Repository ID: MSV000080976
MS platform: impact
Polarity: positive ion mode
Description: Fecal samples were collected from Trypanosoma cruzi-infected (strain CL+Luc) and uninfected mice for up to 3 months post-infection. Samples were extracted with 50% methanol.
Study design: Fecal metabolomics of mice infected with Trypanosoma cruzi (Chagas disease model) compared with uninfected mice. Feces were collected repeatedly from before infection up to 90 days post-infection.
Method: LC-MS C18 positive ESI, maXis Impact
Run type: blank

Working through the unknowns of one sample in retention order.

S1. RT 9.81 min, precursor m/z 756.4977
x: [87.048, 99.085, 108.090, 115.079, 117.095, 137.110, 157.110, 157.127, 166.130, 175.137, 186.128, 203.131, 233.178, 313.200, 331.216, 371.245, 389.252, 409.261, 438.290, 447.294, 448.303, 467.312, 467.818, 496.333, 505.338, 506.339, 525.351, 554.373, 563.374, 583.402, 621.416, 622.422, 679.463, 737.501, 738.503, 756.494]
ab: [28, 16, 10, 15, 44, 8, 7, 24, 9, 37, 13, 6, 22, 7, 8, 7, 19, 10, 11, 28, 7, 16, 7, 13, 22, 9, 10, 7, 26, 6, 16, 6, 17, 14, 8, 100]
annotation: [null, null, null, null, null, null, null, null, null, null, "C13H16N+", "C10H19O4+", "C12H25O4+", null, null, "C20H35O6+", "C27H33O2+", "C23H37O6+", "C24H40NO6+", "C23H43O8+", null, null, null, "C27H46NO7+", "C26H49O9+", null, null, "C30H52NO8+", null, null, "C39H57O6+ (loss of CH13NO6)", null, "C35H67O12+ (loss of C5H3N)", null, null, "C40H70NO12+ (precursor)"]
Which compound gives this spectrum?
Best ion formula, uncertain: C40H70NO12+. A better scan would help confirm this. Estimated probability 0.56.

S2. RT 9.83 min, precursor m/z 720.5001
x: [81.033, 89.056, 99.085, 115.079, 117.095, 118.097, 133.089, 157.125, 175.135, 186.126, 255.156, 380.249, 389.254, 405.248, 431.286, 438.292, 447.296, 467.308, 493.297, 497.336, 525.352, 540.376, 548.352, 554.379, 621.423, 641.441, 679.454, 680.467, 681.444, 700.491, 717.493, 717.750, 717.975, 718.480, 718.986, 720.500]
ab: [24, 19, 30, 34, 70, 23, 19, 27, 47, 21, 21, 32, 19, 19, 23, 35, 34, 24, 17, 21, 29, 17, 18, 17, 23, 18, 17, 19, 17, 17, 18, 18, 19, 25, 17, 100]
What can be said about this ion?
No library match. Formula: undetermined. Precursor loses HF to 700.491.

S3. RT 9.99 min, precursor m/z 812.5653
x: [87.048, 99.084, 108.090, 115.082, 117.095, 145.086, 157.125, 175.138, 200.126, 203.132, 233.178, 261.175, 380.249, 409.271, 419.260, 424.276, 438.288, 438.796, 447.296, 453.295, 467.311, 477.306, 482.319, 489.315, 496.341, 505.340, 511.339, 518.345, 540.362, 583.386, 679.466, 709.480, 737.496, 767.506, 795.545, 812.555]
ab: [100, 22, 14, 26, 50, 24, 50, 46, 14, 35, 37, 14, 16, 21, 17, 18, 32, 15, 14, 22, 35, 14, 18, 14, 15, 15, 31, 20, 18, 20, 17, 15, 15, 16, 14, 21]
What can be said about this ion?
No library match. Formula: undetermined. Precursor loses NH3 to 795.545, C2H7N to 767.506.

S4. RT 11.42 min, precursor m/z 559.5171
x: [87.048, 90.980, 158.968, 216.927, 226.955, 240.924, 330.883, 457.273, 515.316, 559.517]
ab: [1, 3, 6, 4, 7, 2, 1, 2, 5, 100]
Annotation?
Reads as inorganic or metal-containing ion. Estimated probability 0.80.

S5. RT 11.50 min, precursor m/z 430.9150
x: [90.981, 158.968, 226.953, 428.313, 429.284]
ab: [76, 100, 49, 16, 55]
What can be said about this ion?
Probably not a sample metabolite as such: salt cluster ion, C6H6O12Na7+. Estimated probability 0.84.

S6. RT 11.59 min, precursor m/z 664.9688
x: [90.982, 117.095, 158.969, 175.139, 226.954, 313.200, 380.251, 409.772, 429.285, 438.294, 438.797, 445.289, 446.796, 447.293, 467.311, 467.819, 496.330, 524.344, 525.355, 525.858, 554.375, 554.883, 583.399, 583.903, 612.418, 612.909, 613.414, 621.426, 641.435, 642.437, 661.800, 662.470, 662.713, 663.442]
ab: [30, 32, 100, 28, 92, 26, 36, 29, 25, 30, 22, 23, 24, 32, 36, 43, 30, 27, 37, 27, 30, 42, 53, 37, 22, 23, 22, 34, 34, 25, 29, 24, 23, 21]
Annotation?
Reads as inorganic or metal-containing ion. A better scan would help confirm this. Estimated probability 0.54.

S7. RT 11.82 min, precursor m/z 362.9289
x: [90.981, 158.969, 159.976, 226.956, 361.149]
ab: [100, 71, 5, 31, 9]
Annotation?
Reads as inorganic or metal-containing ion. Estimated probability 0.80.

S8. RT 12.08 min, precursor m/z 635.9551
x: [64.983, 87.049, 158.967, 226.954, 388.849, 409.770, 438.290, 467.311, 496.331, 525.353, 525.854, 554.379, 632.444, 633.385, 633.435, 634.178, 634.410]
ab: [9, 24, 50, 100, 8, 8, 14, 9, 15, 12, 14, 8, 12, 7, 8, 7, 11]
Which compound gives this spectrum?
Reads as inorganic or metal-containing ion. A better scan would help confirm this. Estimated probability 0.77.

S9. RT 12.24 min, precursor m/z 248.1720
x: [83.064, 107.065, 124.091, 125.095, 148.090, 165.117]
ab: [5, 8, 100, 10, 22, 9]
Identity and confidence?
Best ion formula, uncertain: C12H19N6+. The selected precursor is its M+1 isotope peak.

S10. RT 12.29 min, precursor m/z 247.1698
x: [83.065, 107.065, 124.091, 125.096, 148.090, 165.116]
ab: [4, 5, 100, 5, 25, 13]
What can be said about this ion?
Best ion formula, uncertain: C12H19N6+. A better scan would help confirm this. Much of the strong signal is not assigned to this ion.

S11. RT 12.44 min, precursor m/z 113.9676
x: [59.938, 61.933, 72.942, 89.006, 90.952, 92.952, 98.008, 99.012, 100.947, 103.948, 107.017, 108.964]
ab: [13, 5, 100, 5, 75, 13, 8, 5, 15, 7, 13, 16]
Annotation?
Reads as inorganic or metal-containing ion. Estimated probability 0.80.
